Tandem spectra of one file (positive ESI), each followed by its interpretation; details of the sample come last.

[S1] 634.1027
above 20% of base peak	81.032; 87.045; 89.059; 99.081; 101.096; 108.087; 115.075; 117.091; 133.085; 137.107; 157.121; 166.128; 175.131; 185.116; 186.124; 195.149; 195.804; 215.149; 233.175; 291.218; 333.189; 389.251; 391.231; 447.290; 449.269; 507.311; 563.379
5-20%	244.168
Low-mass fragments fit 137.107 C8H13N2+, 117.091 C6H13O2+, 115.075 C6H11O2+, 101.096 C6H13O+, 99.081 C6H11O+, 89.059 C4H9O2+. Often a marker: 89.059 (polyethylene glycol unit); isomers are possible. No confident formula. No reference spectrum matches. Observed at 8.7 min.

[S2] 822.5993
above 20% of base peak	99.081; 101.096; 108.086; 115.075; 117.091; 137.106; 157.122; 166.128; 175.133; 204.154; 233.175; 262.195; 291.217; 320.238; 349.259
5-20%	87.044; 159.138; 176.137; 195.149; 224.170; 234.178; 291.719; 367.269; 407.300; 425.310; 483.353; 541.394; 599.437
Tentative composition C47H85NO8P+. This scan alone may not settle the call. Confidence 0.73. Observed at 8.6 min.
Peaks:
  87.044 C4H7O2+
  99.081 C6H11O+
  101.096 C6H13O+
  115.075 C6H11O2+
  117.091 C6H13O2+
  157.122 C9H17O2+
  159.138 C9H19O2+
  175.133 C9H19O3+
  233.175 C12H25O4+
  291.217 C15H31O5+

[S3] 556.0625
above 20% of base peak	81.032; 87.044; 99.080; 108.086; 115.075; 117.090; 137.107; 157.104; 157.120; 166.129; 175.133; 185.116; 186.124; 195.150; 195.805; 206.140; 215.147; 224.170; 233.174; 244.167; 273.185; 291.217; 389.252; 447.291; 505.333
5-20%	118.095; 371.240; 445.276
Low-mass fragments fit 137.107 C8H13N2+, 117.090 C6H13O2+, 115.075 C6H11O2+, 87.044 C4H7O2+. No confident formula. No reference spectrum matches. Observed at 8.7 min.

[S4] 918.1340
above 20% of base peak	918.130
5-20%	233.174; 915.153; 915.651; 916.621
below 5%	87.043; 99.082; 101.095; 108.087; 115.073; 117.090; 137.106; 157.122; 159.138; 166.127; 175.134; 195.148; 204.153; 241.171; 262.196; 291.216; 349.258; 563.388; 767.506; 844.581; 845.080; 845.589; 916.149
Low-mass fragments fit 159.138 C9H19O2+, 157.122 C9H17O2+. No confident formula. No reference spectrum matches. Observed at 8.7 min.

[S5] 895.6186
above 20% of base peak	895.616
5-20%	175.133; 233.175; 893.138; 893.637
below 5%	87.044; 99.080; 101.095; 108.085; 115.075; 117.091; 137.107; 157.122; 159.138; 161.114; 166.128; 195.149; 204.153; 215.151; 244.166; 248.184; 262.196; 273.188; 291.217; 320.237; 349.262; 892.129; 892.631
Low-mass fragments fit 159.138 C9H19O2+, 157.122 C9H17O2+, 137.107 C8H13N2+, 117.091 C6H13O2+, 115.075 C6H11O2+, 99.080 C6H11O+, 87.044 C4H7O2+. No confident formula. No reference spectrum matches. Observed at 8.7 min.

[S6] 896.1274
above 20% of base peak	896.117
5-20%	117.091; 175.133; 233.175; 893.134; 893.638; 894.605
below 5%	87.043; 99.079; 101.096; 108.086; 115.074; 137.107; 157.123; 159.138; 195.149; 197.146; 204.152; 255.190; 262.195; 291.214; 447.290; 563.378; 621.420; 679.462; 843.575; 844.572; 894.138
Low-mass fragments fit 159.138 C9H19O2+, 137.107 C8H13N2+, 117.091 C6H13O2+, 101.096 C6H13O+. No confident formula. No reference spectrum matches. Observed at 8.7 min.

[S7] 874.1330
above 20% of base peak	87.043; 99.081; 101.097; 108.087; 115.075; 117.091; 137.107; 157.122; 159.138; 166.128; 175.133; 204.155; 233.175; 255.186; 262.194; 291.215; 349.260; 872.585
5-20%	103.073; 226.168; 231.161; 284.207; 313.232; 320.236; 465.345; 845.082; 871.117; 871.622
Low-mass fragments fit 159.138 C9H19O2+, 157.122 C9H17O2+, 137.107 C8H13N2+, 117.091 C6H13O2+, 115.075 C6H11O2+. No confident formula. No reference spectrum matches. Observed at 8.7 min.

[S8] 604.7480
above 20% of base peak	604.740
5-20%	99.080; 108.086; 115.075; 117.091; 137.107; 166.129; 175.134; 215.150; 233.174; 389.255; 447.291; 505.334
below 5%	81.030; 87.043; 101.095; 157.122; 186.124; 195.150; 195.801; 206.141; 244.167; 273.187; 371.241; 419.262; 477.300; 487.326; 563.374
Low-mass fragments fit 157.122 C9H17O2+, 137.107 C8H13N2+, 117.091 C6H13O2+, 115.075 C6H11O2+, 99.080 C6H11O+. No confident formula. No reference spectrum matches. Observed at 8.7 min.

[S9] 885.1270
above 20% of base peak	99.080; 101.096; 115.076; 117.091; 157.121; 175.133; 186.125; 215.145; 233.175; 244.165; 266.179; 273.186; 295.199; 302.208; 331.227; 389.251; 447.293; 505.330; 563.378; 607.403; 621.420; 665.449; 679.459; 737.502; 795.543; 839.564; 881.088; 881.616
Low-mass fragments fit 157.121 C9H17O2+, 117.091 C6H13O2+, 115.076 C6H11O2+, 101.096 C6H13O+, 99.080 C6H11O+. No confident formula. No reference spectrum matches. Observed at 8.7 min.

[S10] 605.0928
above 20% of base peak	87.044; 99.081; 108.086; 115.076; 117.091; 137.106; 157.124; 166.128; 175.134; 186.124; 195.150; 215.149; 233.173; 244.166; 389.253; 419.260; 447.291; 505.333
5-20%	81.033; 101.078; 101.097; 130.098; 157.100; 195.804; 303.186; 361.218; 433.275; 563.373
Low-mass fragments fit 157.100 C12H13+, 117.091 C6H13O2+, 87.044 C4H7O2+. No confident formula. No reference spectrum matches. Observed at 8.7 min.

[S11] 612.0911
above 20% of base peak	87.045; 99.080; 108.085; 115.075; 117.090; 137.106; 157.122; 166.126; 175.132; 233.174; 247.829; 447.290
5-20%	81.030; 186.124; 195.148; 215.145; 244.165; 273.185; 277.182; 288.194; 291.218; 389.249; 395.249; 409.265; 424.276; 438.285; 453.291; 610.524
Low-mass fragments fit 157.122 C9H17O2+, 117.090 C6H13O2+, 115.075 C6H11O2+, 99.080 C6H11O+. No confident formula. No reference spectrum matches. Observed at 8.7 min.

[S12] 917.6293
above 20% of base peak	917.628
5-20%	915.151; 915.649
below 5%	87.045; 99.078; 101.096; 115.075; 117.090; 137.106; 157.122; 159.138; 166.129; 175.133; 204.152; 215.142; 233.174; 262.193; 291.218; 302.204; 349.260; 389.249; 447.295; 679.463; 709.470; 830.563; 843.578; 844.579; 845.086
Low-mass fragments fit 159.138 C9H19O2+, 157.122 C9H17O2+, 117.090 C6H13O2+, 115.075 C6H11O2+, 101.096 C6H13O+. No confident formula. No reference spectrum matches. Observed at 8.7 min.

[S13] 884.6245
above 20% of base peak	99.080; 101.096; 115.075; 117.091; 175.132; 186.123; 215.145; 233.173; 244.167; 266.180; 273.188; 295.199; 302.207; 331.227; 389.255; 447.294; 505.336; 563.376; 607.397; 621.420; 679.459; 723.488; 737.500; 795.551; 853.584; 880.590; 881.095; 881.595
Low-mass fragments fit 117.091 C6H13O2+, 115.075 C6H11O2+, 101.096 C6H13O+, 99.080 C6H11O+. No confident formula. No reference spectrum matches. Observed at 8.7 min.

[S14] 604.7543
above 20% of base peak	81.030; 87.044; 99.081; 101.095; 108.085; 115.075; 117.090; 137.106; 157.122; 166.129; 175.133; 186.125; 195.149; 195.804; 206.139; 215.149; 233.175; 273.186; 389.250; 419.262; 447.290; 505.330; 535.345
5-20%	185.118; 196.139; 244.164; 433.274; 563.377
Low-mass fragments fit 157.122 C9H17O2+, 117.090 C6H13O2+, 115.075 C6H11O2+, 87.044 C4H7O2+. No confident formula. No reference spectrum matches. Observed at 8.7 min.

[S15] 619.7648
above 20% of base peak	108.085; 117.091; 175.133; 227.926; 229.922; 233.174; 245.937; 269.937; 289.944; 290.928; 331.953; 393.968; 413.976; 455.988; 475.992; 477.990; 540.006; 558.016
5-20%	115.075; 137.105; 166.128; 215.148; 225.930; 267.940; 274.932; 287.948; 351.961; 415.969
Low-mass fragments fit 117.091 C6H13O2+, 115.075 C6H11O2+. No confident formula. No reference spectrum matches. Observed at 8.7 min.
